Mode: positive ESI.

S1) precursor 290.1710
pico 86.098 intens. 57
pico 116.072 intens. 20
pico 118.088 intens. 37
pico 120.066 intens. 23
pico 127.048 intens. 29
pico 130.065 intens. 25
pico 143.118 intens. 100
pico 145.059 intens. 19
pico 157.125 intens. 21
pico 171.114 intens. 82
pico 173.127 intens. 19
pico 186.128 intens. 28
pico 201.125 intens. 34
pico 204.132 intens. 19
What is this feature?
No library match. Formula: undetermined. By mass alone: 120.066 C4H10NO3+, 118.088 C5H12NO2+, 116.072 C5H10NO2+. Elutes at 45 s.

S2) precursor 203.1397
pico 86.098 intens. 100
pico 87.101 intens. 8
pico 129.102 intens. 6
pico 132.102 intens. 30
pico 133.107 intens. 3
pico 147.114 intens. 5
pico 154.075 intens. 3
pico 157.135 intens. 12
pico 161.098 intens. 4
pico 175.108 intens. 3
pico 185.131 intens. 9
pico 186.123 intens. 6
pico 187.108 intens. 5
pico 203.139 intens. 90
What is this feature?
Composition C9H19N2O3+; not identified further. A better scan would help confirm this. Elutes at 43 s.

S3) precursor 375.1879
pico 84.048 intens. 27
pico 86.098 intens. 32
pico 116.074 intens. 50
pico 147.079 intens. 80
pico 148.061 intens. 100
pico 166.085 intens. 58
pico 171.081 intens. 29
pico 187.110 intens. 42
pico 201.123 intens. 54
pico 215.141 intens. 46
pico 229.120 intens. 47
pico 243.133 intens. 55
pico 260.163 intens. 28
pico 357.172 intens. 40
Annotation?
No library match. Formula: undetermined. Elutes at 48 s.

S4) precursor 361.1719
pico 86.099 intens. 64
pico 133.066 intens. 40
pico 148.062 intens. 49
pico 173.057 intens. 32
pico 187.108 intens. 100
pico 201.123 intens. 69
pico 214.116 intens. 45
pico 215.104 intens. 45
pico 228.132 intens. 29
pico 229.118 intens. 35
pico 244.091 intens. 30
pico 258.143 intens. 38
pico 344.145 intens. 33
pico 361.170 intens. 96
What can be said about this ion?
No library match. Formula: undetermined. Losses from the precursor: NH3 to 344.145. Elutes at 47 s.

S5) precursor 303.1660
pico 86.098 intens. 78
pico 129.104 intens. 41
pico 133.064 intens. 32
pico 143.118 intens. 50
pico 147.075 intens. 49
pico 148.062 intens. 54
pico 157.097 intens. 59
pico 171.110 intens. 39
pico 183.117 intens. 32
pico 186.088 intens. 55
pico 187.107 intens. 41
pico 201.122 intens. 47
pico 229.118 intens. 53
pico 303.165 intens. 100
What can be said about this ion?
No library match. Formula: undetermined. Elutes at 45 s.

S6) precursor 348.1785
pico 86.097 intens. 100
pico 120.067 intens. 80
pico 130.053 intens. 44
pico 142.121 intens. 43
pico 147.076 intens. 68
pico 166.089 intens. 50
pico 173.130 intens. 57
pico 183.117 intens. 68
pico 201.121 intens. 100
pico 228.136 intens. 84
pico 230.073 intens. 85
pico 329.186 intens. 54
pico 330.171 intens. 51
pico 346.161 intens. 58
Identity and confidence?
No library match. Formula: undetermined. By mass alone: 86.097 C5H12N+. Commonly read as 86.097 (leucine or isoleucine immonium), though other structures fit. Elutes at 49 s.

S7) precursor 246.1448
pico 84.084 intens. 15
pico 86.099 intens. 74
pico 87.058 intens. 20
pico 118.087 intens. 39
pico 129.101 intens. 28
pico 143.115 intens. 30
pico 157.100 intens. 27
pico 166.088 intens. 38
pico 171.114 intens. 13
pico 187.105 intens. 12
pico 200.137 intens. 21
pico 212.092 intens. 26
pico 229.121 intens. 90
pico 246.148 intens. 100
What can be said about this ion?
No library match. Formula: undetermined. Losses from the precursor: C2H5NO2 to 171.114. By mass alone: 171.114 C8H15N2O2+, 118.087 C5H12NO2+. Elutes at 48 s.

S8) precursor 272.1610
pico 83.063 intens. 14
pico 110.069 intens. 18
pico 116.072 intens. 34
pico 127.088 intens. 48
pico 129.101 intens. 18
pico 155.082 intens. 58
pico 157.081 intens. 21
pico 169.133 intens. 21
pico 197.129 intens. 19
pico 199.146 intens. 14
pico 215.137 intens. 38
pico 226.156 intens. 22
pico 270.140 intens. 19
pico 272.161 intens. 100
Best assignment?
Ion C12H22N3O4+, likely [M+H]+ of C12H21N3O4; structure open. Elutes at 43 s.

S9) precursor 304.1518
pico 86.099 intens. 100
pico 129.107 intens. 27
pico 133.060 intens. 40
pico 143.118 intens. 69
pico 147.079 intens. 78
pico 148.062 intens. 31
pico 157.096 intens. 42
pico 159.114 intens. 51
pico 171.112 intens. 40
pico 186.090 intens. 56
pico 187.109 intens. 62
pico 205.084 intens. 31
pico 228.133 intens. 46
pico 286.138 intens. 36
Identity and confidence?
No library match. Formula: undetermined. Elutes at 43 s.

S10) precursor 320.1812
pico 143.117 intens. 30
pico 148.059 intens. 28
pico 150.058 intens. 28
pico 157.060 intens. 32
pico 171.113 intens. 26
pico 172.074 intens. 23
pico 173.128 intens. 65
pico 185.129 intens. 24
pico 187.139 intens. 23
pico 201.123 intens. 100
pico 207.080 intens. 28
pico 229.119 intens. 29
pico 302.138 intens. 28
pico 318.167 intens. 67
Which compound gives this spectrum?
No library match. Formula: undetermined. Losses from the precursor: C3H9NO2 to 229.119. Elutes at 48 s.

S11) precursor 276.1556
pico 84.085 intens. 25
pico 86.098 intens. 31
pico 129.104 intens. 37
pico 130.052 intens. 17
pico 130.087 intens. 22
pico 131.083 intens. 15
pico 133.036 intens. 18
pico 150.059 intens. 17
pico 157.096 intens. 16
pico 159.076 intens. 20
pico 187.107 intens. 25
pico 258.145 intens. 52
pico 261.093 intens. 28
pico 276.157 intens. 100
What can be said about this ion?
Best ion formula, uncertain: C11H22N3O5+. A better scan would help confirm this. Elutes at 48 s.

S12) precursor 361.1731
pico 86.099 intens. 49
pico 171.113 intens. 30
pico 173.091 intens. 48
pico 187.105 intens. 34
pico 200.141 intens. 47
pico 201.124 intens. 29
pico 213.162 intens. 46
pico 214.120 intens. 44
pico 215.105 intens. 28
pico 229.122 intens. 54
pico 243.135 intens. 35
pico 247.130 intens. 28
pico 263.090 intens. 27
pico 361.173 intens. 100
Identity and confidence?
Best ion formula, uncertain: C14H25N4O7+. A better scan would help confirm this. Elutes at 44 s.
Annotated peaks: m/z 361.173 precursor; m/z 263.090 C12H13N3O4+•; m/z 247.130 C10H19N2O5+ loss of C4H6N2O2; m/z 243.135 C11H19N2O4+ loss of C3H6N2O3; m/z 229.122 C13H15N3O+•; m/z 215.105 C9H15N2O4+ loss of C5H10N2O3; m/z 201.124 C9H17N2O3+ loss of C5H8N2O4; m/z 200.141 C9H18N3O2+ loss of C5H7NO5; m/z 171.113 C8H15N2O2+ loss of C6H10N2O5
Chance of each structure for C14H24N4O7 [M+H]+: Leu-Asp-Asn, CC(C)CC(N)C(=O)NC(CC(=O)O)C(=O)NC(CC(N)=O)C(=O)O (0.06); Ile-Asp-Asn, CCC(C)C(N)C(=O)NC(CC(=O)O)C(=O)NC(CC(N)=O)C(=O)O (0.04); Val-Glu-Asn, CC(C)C(N)C(=O)NC(CCC(=O)O)C(=O)NC(CC(N)=O)C(=O)O (0.03); none of these (0.87)

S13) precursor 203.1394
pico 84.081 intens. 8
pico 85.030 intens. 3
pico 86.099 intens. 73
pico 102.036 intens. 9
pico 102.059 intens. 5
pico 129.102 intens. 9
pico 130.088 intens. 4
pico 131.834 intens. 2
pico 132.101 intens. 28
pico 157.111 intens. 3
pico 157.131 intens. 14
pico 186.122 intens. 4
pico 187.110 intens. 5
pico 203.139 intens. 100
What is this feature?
Ion C9H19N2O3+, likely [M+H]+ of C9H18N2O3; structure open. Elutes at 44 s.

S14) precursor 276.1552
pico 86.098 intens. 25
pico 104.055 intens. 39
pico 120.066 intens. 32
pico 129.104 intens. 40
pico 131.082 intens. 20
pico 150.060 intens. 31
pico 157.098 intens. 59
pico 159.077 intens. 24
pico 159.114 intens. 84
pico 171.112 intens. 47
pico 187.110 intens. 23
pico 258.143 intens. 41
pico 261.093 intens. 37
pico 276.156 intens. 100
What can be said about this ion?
Best ion formula, uncertain: C11H22N3O5+. A better scan would help confirm this. Elutes at 44 s.

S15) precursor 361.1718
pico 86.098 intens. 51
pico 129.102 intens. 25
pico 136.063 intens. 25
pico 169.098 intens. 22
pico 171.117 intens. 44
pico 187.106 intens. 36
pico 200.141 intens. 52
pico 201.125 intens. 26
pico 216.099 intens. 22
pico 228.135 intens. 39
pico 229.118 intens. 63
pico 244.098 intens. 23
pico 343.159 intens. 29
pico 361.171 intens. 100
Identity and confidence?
Best ion formula, uncertain: C14H25N4O7+. Elutes at 46 s.
Annotated peaks: m/z 361.171 precursor; m/z 229.118 C10H17N2O4+ loss of C4H8N2O3; m/z 228.135 C10H18N3O3+ loss of C4H7NO4; m/z 216.099 C8H14N3O4+ loss of C6H11NO3; m/z 201.125 C9H17N2O3+ loss of C5H8N2O4; m/z 200.141 C9H18N3O2+ loss of C5H7NO5; m/z 169.098 C8H13N2O2+ loss of C6H12N2O5; m/z 136.063 C7H8N2O+•; m/z 129.102 C6H13N2O+
Chance of each structure for C14H24N4O7 [M+H]+: Asn-Ile-Asp, CCC(C)C(NC(=O)C(N)CC(N)=O)C(=O)NC(CC(=O)O)C(=O)O (0.05); Asp-Leu-Asn, CC(C)CC(NC(=O)C(N)CC(=O)O)C(=O)NC(CC(N)=O)C(=O)O (0.04); Asn-Leu-Asp, CC(C)CC(NC(=O)C(N)CC(N)=O)C(=O)NC(CC(=O)O)C(=O)O (0.04); CCC(C)C(NC(=O)CNC(=O)CN)C(=O)NC(CC(=O)O)C(=O)O (in silico) (0.03); none of these (0.84)

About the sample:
Source: Mus musculus
Instrument: maXis
Time: 11 months
Health: SI, NASH, obese, CD8KO
Genotype: Cd8a knockout
Extract: ethanol-water (9:1)
Antibiotics: none
Strain: C57Bl/6
Treatment: high-fat diet
Method: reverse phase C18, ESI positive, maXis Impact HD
Material: feces
Study: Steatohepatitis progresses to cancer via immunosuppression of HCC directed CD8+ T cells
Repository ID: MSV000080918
